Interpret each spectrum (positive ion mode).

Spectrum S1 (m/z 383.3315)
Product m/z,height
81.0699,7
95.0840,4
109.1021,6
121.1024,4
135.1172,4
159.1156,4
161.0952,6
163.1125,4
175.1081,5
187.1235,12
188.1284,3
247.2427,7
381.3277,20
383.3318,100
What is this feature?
Tentative composition C27H43O+. A better scan would help confirm this. Eluted at 526 s.

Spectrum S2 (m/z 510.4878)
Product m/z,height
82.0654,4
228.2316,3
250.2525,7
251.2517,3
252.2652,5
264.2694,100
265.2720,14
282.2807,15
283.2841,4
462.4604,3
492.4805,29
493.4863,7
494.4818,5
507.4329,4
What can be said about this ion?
The ion is C32H64NO3+. A better scan would help confirm this. Eluted at 531 s.

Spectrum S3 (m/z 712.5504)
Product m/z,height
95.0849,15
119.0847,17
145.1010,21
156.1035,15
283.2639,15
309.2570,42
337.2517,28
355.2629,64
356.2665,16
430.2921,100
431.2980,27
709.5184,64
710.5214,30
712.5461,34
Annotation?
The ion is C44H74NO6+. A better scan would help confirm this. Eluted at 534 s.

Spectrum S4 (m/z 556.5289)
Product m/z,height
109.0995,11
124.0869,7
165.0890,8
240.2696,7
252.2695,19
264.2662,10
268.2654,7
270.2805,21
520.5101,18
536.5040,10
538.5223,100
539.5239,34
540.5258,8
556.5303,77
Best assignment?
The ion is C34H70NO4+. A better scan would help confirm this. Eluted at 534 s.

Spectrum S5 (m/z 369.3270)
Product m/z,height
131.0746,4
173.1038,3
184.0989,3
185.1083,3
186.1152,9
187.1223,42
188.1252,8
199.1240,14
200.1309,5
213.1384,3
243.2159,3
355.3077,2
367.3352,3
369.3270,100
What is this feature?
Tentative composition C25H41N2+. A better scan would help confirm this. Eluted at 540 s.

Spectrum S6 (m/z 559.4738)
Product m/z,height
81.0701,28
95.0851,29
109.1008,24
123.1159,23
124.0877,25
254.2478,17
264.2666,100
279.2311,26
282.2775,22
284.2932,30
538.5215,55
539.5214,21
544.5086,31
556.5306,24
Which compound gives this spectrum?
Fragments with one fitting formula: 109.1008 C8H13+, 95.0851 C7H11+, 81.0701 C6H9+. No formula scored well. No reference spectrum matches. Eluted at 546 s.

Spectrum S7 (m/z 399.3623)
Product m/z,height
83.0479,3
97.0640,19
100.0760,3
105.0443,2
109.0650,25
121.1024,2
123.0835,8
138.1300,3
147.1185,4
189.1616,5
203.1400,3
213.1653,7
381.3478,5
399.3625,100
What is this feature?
Ion C28H47O+, likely [M+H]+ of C28H46O; structure open. Class: Steroids and steroid derivatives. Eluted at 549 s.
Candidates for C28H46O [M+H]+, with the chance of each: 0.21 CCC(C)CCCC(C)C1CCC2C3CCC4=CC(=O)CCC4(C)C3CCC12C; 0.14 campest-4-en-3-one, CC(C)C(C)CCC(C)C1CCC2C3CCC4=CC(=O)CCC4(C)C3CCC12C; 0.05 Brassicasterol, CC(C)C(C)C=CC(C)C1CCC2C3CC=C4CC(O)CCC4(C)C3CCC12C; 0.04 CC(C)CCCC(C)C1CCC2C3C(C)CC4=CC(=O)CCC4(C)C3CCC12C; 0.04 CCC(CCCC(C)C)C1CCC2C3CCC4=CC(=O)CCC4(C)C3CCC12C; 0.52 none of these

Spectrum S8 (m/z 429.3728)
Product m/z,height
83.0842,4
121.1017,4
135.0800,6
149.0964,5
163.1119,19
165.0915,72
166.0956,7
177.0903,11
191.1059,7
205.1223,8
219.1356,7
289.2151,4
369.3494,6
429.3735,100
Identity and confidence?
Ion C29H49O2+, likely [M+H]+ of C29H48O2; structure open. Class: Prenol lipids. Eluted at 553 s.
Candidates for C29H48O2 [M+H]+, with the chance of each: 0.30 C=C(C)CCCC(C)CCCC(C)CCCC1(C)CCc2c(C)c(O)c(C)c(C)c2O1; 0.03 C=C(C)C(CCC(C)CCCC(C)C)CCC1(C)CCc2c(C)c(O)c(C)c(C)c2O1; 0.67 none of these

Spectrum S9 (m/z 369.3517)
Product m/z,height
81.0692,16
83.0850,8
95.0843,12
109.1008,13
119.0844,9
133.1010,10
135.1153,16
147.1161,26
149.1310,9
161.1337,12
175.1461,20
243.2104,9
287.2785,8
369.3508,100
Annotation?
The ion is C27H45+. Possibly formed in the source. Eluted at 554 s.

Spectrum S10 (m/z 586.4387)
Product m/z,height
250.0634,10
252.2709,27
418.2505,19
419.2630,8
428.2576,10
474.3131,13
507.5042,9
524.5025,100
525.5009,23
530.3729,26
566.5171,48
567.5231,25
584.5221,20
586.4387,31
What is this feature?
Tentative composition C36H61NO3P+. A better scan would help confirm this. Much of the strong signal is not assigned to this ion. Eluted at 556 s.

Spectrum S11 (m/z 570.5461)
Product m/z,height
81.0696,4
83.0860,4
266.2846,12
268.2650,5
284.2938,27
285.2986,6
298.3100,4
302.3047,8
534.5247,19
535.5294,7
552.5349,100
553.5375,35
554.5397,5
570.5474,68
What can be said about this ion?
Precursor loses H2O to 552.5349, 2 H2O to 534.5247. Fragments: 552.5349 C35H70NO3+, 534.5247 C35H68NO2+, 302.3047 C18H40NO2+, 284.2938 C18H38NO+, 266.2846 C18H36N+. Tentatively the lipid Cer 35:0;O3 (C35H71NO4, [M+H]+). Eluted at 557 s.

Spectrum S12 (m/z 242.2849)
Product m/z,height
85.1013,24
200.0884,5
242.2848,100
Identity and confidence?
Tentative composition C16H36N+. Class: Organonitrogen compounds. A better scan would help confirm this. Eluted at 557 s.

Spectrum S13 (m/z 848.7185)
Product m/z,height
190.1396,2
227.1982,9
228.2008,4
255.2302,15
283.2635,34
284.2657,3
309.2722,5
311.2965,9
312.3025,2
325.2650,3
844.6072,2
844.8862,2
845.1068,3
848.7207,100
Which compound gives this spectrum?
The ion is C48H98NO10+. A better scan would help confirm this. Eluted at 563 s.

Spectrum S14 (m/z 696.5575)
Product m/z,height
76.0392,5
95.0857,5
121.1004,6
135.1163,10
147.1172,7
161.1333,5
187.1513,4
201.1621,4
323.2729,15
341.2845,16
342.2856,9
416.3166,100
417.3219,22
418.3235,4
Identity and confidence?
Peaks explained: 323.2729 C24H35+, 147.1172 C11H15+, 135.1163 C10H15+, 121.1004 C9H13+, 95.0857 C7H11+, 76.0392 C2H6NO2+. The ion is C44H74NO5+. Eluted at 565 s.

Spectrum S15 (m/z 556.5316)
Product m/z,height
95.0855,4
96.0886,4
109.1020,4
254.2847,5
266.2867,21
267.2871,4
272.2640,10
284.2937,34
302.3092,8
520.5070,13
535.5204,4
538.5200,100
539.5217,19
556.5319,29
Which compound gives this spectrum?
Precursor loses H2O to 538.5200. Tentatively the lipid Cer 34:0;O3 (C34H69NO4, [M+H]+). A better scan would help confirm this. Eluted at 567 s.

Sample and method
Source: Homo sapiens
MS platform: maXis
Study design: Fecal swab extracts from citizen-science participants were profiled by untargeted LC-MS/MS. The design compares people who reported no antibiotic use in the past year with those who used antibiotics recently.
Material: feces (swab extract)
Extract: 90% ethanol
Method: RP C18 LC-MS/MS positive, maXis qTOF
Study: AMG 500 antibiotics 09222016
Repository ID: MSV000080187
